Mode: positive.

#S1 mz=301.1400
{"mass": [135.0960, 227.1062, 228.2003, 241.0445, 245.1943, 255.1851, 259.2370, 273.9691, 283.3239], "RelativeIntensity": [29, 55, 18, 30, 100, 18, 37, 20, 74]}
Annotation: Ion formula C16H22NaO4+; adduct and structure open. This ion alone may not settle the call. tR 22.2 min.

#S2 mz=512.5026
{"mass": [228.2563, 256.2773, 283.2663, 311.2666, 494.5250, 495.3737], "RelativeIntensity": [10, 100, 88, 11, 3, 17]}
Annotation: Ion formula C32H66NO3+; adduct and structure open. A better scan would help confirm this. tR 22.2 min.

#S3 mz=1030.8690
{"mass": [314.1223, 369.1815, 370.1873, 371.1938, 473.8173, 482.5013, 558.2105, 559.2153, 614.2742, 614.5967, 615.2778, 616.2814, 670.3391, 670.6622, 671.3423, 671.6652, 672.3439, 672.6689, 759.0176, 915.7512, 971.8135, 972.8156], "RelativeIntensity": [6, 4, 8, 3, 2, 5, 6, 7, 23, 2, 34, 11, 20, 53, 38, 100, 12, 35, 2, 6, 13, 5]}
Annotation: Ion formula probably C67H114NO6+. The selected precursor is its M+2 isotope peak. tR 22.3 min.

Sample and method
Instrument: LTQ Velos ETD
Method: lipidomics LC-MS/MS positive mode
Run type: pooled QC
Dataset: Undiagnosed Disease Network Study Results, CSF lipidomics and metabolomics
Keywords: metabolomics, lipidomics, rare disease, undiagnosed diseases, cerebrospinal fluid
